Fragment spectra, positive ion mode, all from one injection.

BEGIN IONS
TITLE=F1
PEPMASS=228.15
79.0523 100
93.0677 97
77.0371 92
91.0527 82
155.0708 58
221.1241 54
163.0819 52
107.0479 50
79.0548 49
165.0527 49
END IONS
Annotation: No annotation. Retention 3.7 min.

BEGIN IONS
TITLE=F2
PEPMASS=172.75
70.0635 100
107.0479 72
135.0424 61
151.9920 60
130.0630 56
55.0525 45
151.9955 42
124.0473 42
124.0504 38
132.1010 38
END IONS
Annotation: No annotation. Retention 3.7 min.

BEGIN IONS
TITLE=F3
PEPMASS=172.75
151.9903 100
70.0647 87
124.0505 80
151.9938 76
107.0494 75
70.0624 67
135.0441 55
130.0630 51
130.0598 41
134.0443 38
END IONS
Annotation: No annotation. Retention 3.7 min.

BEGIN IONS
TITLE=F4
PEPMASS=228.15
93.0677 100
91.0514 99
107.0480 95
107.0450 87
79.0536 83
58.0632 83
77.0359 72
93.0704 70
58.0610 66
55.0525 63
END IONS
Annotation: Fragments with one fitting formula: 93.0704 C7H9+. Retention 3.6 min.

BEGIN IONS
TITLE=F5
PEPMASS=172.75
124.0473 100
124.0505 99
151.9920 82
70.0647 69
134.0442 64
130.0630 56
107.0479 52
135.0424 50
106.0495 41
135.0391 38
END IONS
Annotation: No confident match or formula. Retention 3.7 min.

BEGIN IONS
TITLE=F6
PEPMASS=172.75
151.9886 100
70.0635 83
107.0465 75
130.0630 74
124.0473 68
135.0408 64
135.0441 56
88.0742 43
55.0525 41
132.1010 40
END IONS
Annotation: No confident match or formula. Retention 3.7 min.

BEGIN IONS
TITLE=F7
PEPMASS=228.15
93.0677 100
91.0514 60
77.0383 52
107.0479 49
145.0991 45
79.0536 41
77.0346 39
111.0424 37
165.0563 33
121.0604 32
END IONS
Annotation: Fragments with one fitting formula: 77.0383 C6H5+. Retention 3.6 min.

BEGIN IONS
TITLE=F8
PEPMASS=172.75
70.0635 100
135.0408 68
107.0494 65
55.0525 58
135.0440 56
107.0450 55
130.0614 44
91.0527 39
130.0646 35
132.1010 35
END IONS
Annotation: No annotation. Retention 3.6 min.

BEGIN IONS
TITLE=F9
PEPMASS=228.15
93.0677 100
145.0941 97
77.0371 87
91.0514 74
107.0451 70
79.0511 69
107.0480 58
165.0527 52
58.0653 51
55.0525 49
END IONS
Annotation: Fragments with one fitting formula: 58.0653 C3H8N+. Retention 3.6 min.

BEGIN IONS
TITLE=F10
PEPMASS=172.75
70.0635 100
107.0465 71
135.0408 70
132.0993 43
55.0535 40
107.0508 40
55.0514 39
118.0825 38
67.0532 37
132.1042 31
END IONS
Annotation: Unknown. Retention 3.6 min.

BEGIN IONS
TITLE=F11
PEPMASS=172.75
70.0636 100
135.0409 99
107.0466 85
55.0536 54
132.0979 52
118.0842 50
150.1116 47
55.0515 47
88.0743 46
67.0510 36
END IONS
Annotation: No confident match or formula. Retention 3.6 min.

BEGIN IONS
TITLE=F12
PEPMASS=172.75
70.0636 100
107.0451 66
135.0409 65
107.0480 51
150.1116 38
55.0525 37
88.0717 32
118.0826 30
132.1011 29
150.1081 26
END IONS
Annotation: No annotation. Retention 3.6 min.

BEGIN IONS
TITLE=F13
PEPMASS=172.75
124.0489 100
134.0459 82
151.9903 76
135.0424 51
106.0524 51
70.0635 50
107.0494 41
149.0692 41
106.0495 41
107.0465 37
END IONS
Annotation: Not annotated. Retention 3.7 min.

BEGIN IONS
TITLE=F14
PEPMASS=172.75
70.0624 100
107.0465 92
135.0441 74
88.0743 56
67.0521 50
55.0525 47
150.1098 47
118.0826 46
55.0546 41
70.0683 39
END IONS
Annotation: Unknown. Retention 3.6 min.

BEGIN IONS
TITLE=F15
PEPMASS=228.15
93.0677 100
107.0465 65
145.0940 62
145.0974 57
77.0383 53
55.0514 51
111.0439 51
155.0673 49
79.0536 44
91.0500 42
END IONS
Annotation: Fragments with one fitting formula: 77.0383 C6H5+. Retention 3.6 min.

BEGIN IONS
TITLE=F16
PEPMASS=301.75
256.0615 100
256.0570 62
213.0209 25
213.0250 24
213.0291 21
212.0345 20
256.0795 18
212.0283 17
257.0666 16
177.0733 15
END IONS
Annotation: No confident match or formula. Retention 3.7 min.

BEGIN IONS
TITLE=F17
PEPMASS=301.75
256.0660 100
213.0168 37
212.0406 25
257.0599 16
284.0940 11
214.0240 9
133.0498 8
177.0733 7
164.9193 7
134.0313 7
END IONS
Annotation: No confident match or formula. Retention 3.7 min.

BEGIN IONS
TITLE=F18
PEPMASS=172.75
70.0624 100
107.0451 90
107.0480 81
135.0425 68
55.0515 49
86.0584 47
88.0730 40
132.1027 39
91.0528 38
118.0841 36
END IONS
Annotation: Not annotated. Retention 3.5 min.

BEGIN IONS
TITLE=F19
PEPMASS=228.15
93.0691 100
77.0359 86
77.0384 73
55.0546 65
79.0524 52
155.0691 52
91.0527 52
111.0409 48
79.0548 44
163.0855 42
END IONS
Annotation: Fragments with one fitting formula: 77.0384 C6H5+, 55.0546 C4H7+. Retention 3.7 min.

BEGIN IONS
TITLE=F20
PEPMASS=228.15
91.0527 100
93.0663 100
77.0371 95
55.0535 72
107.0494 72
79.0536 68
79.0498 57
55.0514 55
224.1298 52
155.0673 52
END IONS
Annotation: Unknown. Retention 3.7 min.

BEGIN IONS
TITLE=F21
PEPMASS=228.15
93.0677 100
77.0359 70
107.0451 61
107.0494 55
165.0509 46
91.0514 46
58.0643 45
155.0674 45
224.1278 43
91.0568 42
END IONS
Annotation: Unknown. Retention 3.5 min.

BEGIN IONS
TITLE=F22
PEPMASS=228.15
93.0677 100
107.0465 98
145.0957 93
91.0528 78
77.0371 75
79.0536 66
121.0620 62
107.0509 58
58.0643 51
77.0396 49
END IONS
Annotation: No annotation. Retention 3.6 min.

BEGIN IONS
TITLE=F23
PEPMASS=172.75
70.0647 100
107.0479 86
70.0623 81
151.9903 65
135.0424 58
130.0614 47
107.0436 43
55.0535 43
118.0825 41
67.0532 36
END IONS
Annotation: Not annotated. Retention 3.6 min.

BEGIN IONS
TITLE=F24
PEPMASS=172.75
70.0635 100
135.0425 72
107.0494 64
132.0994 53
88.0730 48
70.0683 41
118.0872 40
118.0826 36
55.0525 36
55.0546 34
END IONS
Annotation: Unknown. Retention 3.6 min.

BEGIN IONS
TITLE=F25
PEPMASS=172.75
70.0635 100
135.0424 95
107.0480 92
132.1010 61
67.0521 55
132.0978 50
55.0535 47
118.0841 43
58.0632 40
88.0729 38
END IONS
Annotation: Unassigned. Retention 3.6 min.

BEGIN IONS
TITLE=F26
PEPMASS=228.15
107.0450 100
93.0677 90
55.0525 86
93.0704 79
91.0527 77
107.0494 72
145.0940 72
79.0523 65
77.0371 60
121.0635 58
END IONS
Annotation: Fragments with one fitting formula: 93.0704 C7H9+. Retention 3.6 min.

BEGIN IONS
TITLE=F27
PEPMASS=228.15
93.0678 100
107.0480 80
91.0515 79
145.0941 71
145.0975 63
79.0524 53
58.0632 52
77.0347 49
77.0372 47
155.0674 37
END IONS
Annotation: Not annotated. Retention 3.6 min.

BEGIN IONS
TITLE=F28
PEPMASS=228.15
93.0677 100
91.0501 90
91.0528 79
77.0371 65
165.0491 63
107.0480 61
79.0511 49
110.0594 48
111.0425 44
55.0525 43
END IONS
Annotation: No confident match or formula. Retention 3.5 min.

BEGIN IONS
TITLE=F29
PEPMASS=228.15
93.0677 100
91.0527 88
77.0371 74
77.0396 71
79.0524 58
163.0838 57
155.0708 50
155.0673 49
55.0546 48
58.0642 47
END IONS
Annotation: Fragments with one fitting formula: 55.0546 C4H7+. Retention 3.7 min.

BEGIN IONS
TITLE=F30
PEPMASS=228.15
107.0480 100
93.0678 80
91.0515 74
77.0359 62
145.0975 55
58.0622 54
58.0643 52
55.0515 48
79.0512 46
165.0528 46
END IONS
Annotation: Unassigned. Retention 3.6 min.

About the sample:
Study organism: Water
Study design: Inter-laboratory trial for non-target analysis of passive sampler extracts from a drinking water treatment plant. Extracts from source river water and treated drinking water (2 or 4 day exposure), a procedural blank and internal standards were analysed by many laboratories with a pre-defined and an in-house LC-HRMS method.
Material: river water passive sampler extract
Method: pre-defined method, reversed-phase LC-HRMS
Tags: Network
